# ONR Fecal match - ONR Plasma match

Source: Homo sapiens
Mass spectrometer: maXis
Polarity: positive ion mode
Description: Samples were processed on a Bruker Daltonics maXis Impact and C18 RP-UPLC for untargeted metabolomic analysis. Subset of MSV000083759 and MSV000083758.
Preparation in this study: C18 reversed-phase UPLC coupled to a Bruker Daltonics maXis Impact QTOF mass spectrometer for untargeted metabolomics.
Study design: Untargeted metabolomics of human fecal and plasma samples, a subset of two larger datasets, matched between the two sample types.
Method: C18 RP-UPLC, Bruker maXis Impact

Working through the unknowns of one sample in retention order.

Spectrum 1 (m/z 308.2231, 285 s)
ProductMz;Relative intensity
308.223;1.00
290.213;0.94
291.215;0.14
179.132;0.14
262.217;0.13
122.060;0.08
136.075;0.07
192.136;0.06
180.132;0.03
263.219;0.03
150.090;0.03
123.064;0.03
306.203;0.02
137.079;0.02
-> The ion is C18H30NO3+. A better scan would help confirm this.

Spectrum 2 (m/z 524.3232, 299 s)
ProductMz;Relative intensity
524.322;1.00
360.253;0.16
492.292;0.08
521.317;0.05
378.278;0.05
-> Likely formula C28H45NO8 ([M+H]+, ion C28H46NO8+).
Peak assignments: 524.322 C28H46NO8+ precursor; 378.278 C26H36NO+; 360.253 C22H34NO3+

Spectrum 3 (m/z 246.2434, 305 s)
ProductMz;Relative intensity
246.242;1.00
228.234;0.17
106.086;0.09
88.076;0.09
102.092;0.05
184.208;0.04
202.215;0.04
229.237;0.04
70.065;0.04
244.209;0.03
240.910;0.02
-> The ion is C14H32NO2+. A better scan would help confirm this.

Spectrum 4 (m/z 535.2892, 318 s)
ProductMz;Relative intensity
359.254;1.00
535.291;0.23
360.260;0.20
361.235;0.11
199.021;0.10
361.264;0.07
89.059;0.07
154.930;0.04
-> Likely formula C27H44O9 ([M+Na]+, ion C27H44NaO9+).

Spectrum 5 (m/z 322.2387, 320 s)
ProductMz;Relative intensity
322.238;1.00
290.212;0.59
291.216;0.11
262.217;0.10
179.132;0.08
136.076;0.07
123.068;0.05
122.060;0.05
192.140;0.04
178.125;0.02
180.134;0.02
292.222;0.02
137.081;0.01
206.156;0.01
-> Likely formula C19H31NO3 ([M+H]+, ion C19H32NO3+). A better scan would help confirm this.
Ranked candidates for C19H31NO3 [M+H]+: Penicolinate D, COC(=O)c1ccc(CCCCCCCCCCC(C)O)cn1, p=9%; CCCCCCCCC1CCC(O)c2[nH]c(C)c(OC)c(=O)c21, p=3%; other, p=88%
Peak assignments: 322.238 C19H32NO3+ precursor; 290.212 C18H28NO2+ (CH4O lost); 262.217 C17H28NO+ (C2H4O2 lost); 136.076 C8H10NO+; 122.060 C7H8NO+

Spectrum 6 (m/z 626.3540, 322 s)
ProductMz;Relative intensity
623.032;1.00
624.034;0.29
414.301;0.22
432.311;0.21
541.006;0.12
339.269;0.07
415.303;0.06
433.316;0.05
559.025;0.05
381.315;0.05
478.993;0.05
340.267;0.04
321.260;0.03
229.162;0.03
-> Likely formula C32H51NO11 ([M+H]+, ion C32H52NO11+). Much of the strong signal is not assigned to this ion.

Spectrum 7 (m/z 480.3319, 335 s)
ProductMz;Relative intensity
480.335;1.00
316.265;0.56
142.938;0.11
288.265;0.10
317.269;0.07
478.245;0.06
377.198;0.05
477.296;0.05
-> Candidate ion formulas, none certain: C27H46NO6+ (score 0.20, explains 43%).

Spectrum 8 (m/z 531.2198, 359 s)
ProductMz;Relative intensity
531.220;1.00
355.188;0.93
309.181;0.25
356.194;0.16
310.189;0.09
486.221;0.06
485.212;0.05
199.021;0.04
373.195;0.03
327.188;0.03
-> Likely formula C26H36O10 ([M+Na]+, ion C26H36NaO10+).
Peak assignments: 531.220 C26H36NaO10+ precursor; 355.188 C20H28NaO4+; 199.021 C6H8NaO6+
